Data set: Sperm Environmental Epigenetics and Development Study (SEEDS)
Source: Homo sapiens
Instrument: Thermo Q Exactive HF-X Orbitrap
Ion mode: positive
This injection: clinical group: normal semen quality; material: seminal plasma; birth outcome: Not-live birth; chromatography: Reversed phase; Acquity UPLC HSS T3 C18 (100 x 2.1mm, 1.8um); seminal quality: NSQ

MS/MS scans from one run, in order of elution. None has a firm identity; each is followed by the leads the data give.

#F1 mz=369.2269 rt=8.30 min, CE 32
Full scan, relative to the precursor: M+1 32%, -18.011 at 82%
DOMINANT (over 50%): 147.1183; 315.1982; 333.2085
INTERMEDIATE (15 to 50%): 81.0706 [C6H9+]; 93.0699 [C7H9+]; 95.0860 [C7H11+]; 107.0863 [C8H11+]; 109.1021 [C8H13+]; 119.0864 [C9H11+]; 121.1023; 133.1016 [C10H13+]; 135.1173 [C10H15+]; 143.0857 [C11H11+]; 145.1022 [C11H13+]; 149.1325 [C11H17+]; 161.1335 [C12H17+]; 199.1137; 297.1861 [C20H25O2+]
What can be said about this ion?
Composition C20H33O6+; not identified further. Another ion of the same compound would help confirm this.

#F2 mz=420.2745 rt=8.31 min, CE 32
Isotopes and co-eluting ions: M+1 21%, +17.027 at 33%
DOMINANT (over 50%): 70.0653 [C4H8N+]; 420.2723 [C24H38NO5+ (precursor)]
MINOR (up to 15%): 63.0205; 81.0699 [C6H9+]; 86.0963 [C5H12N+]; 93.0701; 116.0345 [C4H6NO3+]; 129.1020; 158.0462; 185.8112; 190.2074; 297.1815; 302.7620; 304.1938; 315.1984 [C23H25N+•]; 333.2096 [C23H27NO+•]; 402.2597
Best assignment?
Ion formula probably C24H38NO5+.

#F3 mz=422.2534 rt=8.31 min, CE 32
DOMINANT (over 50%): 86.0963 [C5H12N+]; 142.0498 [C6H8NO3+]; 422.2538 [C23H36NO6+ (precursor)]
INTERMEDIATE (15 to 50%): 96.0446 [C5H6NO+]; 129.1025; 215.1400; 404.2442 [C23H34NO5+]
MINOR (up to 15%): 69.0699 [C5H9+]; 70.0654 [C4H8N+]; 81.0696 [C6H9+]; 84.0803 [C5H10N+]; 102.0548 [C4H8NO2+]; 114.0543 [C5H8NO2+]; 120.0805 [C8H10N+]; 159.1160 [C12H15+]; 242.1848; 243.1334; 386.2282
Best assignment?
Ion formula probably C23H36NO6+. The spectrum may be mixed.

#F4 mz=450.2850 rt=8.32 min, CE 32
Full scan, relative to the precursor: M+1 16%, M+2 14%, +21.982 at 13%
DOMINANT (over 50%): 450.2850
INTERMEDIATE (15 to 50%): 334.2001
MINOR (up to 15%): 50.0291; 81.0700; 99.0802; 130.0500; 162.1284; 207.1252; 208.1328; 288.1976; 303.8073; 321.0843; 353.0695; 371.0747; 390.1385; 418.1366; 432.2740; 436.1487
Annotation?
Ion formula probably C25H40NO6+.

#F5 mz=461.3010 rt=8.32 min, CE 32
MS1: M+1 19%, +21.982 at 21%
DOMINANT (over 50%): 461.3018 [C26H41N2O5+ (precursor)]
MINOR (up to 15%): 84.0804 [C5H10N+]; 130.0865 [C6H12NO2+]; 134.0967 [C9H12N+]; 149.1202 [C10H15N+•]; 160.1123 [C11H14N+]; 162.1287 [C11H16N+]; 174.1273 [C12H16N+]; 204.1381 [C13H18NO+]; 247.1449 [C14H19N2O2+]; 248.1544; 249.1622; 260.2014 [C17H26NO+]; 261.1599 [C15H21N2O2+]; 275.1761 [C16H23N2O2+]; 332.2249 [C23H28N2+•]; 334.2271; 416.2811 [C25H38NO4+]
Annotation?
Ion formula probably C26H41N2O5+.

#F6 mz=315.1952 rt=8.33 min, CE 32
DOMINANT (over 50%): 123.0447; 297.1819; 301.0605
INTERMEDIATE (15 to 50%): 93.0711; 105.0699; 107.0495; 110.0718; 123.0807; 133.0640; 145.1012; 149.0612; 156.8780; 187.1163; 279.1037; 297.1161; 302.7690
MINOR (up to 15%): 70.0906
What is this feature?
Small ions: 145.1012 C11H13+, 123.0807 C8H11O+, 107.0495 C7H7O+, 105.0699 C8H9+. The spectrum may be mixed.

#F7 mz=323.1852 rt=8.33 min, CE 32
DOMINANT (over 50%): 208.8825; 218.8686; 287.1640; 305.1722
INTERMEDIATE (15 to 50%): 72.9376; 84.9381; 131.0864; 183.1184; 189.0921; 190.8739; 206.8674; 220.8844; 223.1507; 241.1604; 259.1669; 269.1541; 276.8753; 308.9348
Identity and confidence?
Ion formula probably C18H27O5+. Much of the strong signal is not assigned to this ion. The spectrum may be mixed.

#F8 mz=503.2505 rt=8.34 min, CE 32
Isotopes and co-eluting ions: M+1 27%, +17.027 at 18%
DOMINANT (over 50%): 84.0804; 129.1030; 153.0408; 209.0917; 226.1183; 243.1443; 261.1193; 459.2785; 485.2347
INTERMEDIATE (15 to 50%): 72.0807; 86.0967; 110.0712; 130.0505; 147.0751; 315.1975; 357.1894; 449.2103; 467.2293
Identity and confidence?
Mass differences fit 2 H2O to 467.2293. Small ions: 130.0505 C5H8NO3+, 110.0712 C5H8N3+, 86.0967 C5H12N+, 84.0804 C5H10N+, 72.0807 C4H10N+. Often a marker: 110.0712 (histidine immonium), 86.0967 (leucine or isoleucine immonium), 84.0804 (lysine or pipecolate immonium); isomers are possible.

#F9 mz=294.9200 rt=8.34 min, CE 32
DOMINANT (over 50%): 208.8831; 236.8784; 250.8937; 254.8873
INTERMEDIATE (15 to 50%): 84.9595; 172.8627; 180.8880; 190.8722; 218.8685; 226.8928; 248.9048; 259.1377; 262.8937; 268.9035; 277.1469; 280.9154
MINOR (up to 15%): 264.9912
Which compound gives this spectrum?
Reads as inorganic or metal-containing ion.

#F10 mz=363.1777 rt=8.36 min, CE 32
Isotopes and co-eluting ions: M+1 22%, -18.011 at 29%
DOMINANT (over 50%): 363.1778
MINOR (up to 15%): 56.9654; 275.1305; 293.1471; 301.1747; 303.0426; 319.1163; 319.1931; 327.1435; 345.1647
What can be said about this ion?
Composition C18H28NaO6+; not identified further. A better scan would help confirm this.

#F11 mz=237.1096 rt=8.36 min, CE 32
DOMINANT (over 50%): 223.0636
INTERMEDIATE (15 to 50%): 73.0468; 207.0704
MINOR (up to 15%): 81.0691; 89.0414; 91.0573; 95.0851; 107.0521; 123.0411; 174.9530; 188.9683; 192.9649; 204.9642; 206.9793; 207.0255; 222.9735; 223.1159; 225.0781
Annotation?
Reads as siloxane background ion. The spectrum may be mixed.

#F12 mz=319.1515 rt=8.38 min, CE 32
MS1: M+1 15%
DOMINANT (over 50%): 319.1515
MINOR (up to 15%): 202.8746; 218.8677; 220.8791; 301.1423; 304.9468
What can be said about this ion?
Ion formula probably C16H24NaO5+. A better scan would help confirm this.

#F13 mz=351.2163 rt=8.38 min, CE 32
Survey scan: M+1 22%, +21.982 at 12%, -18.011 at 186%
DOMINANT (over 50%): 297.1838; 315.1949 [C20H27O3+]; 333.2140; 351.2176 [C20H31O5+ (precursor)]
INTERMEDIATE (15 to 50%): 79.0542 [C6H7+]; 81.0697 [C6H9+]; 91.0543 [C7H7+]; 93.0700 [C7H9+]; 105.0699 [C8H9+]; 131.0858 [C10H11+]; 145.1018 [C11H13+]; 157.1021 [C12H13+]; 159.1169 [C12H15+]; 169.1014 [C13H13+]; 171.1159; 187.1122 [C13H15O+]; 218.8691; 279.1754 [C20H23O+]
Best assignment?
Composition C20H31O5+; not identified further.

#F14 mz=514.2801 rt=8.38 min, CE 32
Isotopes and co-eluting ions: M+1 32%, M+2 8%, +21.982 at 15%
DOMINANT (over 50%): 514.2803 [C29H40NO7+ (precursor)]
INTERMEDIATE (15 to 50%): 398.1962 [C23H28NO5+]
MINOR (up to 15%): 72.0808 [C4H10N+]; 81.0699 [C6H9+]; 99.0805 [C6H11O+]; 108.0808 [C7H10N+]; 118.0642 [C8H8N+]; 121.0655 [C8H9O+]; 132.0810 [C9H10N+]; 164.0713 [C9H10NO2+]; 226.1225 [C15H16NO+]; 233.1399; 234.1518; 256.1328 [C16H18NO2+]; 271.1230; 272.1281 [C16H18NO3+]; 352.1912 [C22H26NO3+]; 496.2646
Best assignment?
Ion formula probably C29H40NO7+.

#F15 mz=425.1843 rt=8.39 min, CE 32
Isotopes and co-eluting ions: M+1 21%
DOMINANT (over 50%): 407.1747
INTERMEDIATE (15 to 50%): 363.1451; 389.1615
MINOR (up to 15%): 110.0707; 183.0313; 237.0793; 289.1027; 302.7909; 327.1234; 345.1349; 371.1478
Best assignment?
Mass differences fit H2O to 407.1747. Small ions: 110.0707 C5H8N3+.

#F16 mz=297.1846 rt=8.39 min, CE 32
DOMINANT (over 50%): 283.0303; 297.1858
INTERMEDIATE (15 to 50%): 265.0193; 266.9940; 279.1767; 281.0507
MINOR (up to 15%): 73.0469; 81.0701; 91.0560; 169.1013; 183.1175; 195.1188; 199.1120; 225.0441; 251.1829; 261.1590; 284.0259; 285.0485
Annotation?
Ion formula probably C20H25O2+. A better scan would help confirm this. The spectrum may be mixed.

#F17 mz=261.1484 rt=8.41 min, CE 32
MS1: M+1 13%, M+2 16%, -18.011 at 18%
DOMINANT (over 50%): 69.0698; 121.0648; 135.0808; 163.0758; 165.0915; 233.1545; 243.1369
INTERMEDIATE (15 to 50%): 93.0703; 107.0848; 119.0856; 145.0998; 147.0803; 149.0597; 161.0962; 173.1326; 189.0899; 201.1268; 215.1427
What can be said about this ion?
Mass differences fit H2O to 243.1369, CO to 233.1545, CH2O2 to 215.1427, C2H4O2 to 201.1268. Small ions: 173.1326 C13H17+, 165.0915 C10H13O2+, 135.0808 C9H11O+, 121.0648 C8H9O+, 119.0856 C9H11+, 93.0703 C7H9+, 69.0698 C5H9+.

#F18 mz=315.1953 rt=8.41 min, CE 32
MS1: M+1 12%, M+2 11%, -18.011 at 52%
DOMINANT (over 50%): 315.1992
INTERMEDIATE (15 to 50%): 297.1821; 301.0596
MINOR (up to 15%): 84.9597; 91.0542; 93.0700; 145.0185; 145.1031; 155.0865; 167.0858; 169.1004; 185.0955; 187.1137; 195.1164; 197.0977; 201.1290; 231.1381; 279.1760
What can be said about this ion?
Small ions: 93.0700 C7H9+, 91.0542 C7H7+. Often a marker: 91.0542 (benzyl or tropylium); isomers are possible.

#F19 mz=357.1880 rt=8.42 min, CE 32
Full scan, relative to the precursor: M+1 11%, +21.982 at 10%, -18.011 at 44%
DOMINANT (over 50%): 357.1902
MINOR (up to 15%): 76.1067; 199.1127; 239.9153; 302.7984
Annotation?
Ion formula probably C16H30NaO7+. A better scan would help confirm this.

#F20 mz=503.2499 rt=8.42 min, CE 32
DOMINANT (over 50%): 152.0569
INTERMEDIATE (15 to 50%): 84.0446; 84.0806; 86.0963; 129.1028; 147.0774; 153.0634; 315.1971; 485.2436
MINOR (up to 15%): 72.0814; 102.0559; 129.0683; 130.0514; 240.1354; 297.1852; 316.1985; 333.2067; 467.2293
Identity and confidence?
Small ions: 129.1028 C6H13N2O+, 86.0963 C5H12N+, 84.0806 C5H10N+, 84.0446 C4H6NO+, 72.0814 C4H10N+. Often a marker: 86.0963 (leucine or isoleucine immonium), 84.0806 (lysine or pipecolate immonium), 84.0446 (glutamate or glutamine fragment); isomers are possible. The spectrum may be mixed.

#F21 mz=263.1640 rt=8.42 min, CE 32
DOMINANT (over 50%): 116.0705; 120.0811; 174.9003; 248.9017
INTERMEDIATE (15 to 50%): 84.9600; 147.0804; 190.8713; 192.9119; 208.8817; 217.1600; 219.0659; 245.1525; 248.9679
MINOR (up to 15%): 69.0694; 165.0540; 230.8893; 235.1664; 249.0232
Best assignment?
Small ions: 69.0694 C5H9+. The spectrum may be mixed.

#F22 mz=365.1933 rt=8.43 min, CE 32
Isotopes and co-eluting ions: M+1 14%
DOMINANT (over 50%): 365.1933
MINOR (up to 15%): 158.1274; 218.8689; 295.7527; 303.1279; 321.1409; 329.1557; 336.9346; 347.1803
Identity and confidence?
Ion formula probably C18H30NaO6+. A better scan would help confirm this.

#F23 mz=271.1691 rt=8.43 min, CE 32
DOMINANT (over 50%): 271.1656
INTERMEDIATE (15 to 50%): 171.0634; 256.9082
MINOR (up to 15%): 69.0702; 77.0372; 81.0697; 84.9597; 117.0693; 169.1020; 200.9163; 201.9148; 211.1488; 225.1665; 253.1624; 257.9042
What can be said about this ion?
Mass differences fit C2H4O2 to 211.1488. Small ions: 81.0697 C6H9+, 69.0702 C5H9+. The spectrum may be mixed.

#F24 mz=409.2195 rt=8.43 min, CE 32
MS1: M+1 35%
DOMINANT (over 50%): 409.2212 [C20H34NaO7+ (precursor)]
MINOR (up to 15%): 72.0809; 338.2672; 391.2081 [C20H32NaO6+]
What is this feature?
Ion formula probably C20H34NaO7+. A better scan would help confirm this.
Candidates for C20H34O7 [M+Na]+, with the chance of each: Rhodojaponin VI, CC1(O)CC23CC(O)C4(O)C(C(O)C(O)C4(C)C)C(C)(O)C2CCC1C3O (0.20); Kalmitoxin I, CC1(O)CC23C(O)C1CCC2C(C)(O)C1CC(O)C(C)(C)C1(O)C(O)C3O (0.05); CC1(O)CC2(O)CC(O)C3(O)C(C(O)C(O)C3(C)C)C(C)(O)C3CCC1C32 (0.04); none of these (0.71)

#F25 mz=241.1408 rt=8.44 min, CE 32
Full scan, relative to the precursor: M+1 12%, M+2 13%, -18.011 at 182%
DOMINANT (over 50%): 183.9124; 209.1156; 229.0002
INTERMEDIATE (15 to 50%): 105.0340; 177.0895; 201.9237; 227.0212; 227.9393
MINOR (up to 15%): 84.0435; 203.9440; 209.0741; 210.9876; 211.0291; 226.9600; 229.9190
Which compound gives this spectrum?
Reads as inorganic or metal-containing ion. A better scan would help confirm this.
